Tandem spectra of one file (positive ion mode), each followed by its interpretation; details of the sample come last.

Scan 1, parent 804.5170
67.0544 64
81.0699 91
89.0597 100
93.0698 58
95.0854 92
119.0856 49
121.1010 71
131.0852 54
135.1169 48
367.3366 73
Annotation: By mass alone: 135.1169 C10H15+, 131.0852 C10H11+, 121.1010 C9H13+, 119.0856 C9H11+, 95.0854 C7H11+, 93.0698 C7H9+, 89.0597 C4H9O2+, 81.0699 C6H9+, 67.0544 C5H7+. Possible markers: 89.0597 (polyethylene glycol unit). Formula: undetermined. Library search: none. Elutes at 8.0 min.

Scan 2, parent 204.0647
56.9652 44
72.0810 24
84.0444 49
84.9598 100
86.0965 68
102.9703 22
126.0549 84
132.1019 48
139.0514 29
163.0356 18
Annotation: By mass alone: 126.0549 C6H8NO2+, 84.0444 C4H6NO+. Possible markers: 84.0444 (glutamate or glutamine fragment). Formula: undetermined. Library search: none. Elutes at 0.6 min.

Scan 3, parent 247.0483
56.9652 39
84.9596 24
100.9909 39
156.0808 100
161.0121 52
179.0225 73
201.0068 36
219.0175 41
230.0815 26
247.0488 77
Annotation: Mass differences fit C2H4 to 219.0175, C2H6O to 201.0068, C6H10O4 to 100.9909. Formula: undetermined. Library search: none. Elutes at 1.5 min.

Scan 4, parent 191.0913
56.9652 10
69.0338 14 C4H5O+
84.9597 21
87.0441 100 C4H7O2+
105.0545 13 C4H9O3+ loss of C4H6O2
130.0651 21
151.0291 8
161.9579 8
163.0276 5
169.0397 7
Annotation: Ion C8H15O5+, likely [M+H]+ of C8H14O5; structure open. (p = 0.84). Elutes at 1.5 min.

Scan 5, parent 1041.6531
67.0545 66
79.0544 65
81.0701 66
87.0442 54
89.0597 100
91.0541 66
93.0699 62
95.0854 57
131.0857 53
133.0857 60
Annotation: By mass alone: 131.0857 C10H11+, 95.0854 C7H11+, 93.0699 C7H9+, 91.0541 C7H7+, 89.0597 C4H9O2+, 87.0442 C4H7O2+, 81.0701 C6H9+, 79.0544 C6H7+, 67.0545 C5H7+. Possible markers: 91.0541 (benzyl or tropylium), 89.0597 (polyethylene glycol unit). Formula: undetermined. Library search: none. Elutes at 7.7 min.

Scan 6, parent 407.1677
73.0286 23 C3H5O2+
81.0702 14 C6H9+
87.0441 32 C4H7O2+
89.0597 94 C4H9O2+
101.0599 10 C5H9O2+
103.0390 19 C4H7O3+
133.0860 38
177.1121 13 C8H17O4+
385.0992 13
407.1659 100 C19H28NaO8+ precursor
Annotation: Ion formula probably C19H28NaO8+. (p = 0.67). Elutes at 3.5 min.

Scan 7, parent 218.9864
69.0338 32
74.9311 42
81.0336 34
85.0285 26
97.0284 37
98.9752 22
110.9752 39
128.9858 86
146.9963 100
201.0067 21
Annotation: Formula: undetermined. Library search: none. Elutes at 2.2 min.

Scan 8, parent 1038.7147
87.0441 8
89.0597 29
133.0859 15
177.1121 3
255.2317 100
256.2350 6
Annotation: By mass alone: 89.0597 C4H9O2+, 87.0441 C4H7O2+. Possible markers: 89.0597 (polyethylene glycol unit). Formula: undetermined. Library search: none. Elutes at 7.1 min.

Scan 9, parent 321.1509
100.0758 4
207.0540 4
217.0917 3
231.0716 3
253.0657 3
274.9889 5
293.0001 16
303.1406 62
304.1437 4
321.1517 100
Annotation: Mass differences fit H2O to 303.1406. By mass alone: 100.0758 C5H10NO+. Formula: undetermined. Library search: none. Elutes at 0.5 min.

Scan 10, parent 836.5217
79.0544 25 C6H7+
81.0337 40 C5H5O+
81.0700 17 C6H9+
83.0492 22 C5H7O+
87.0442 18 C4H7O2+
89.0598 68
93.0699 20 C7H9+
105.0701 17 C8H9+
133.0859 39
229.1435 100 C12H21O4+
Annotation: Ion formula probably C44H74N3O12+. This ion alone may not settle the call. (p = 0.61). Elutes at 4.5 min.

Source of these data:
Organism or sample type: Homo sapiens
MS platform: Q Exactive
Study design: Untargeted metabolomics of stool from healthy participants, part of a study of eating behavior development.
Run details: clinical group: healthy; method: C18 RP-UHPLC, Q Exactive, positive mode; extract: ethanol-water (9:1); material: stool
Study: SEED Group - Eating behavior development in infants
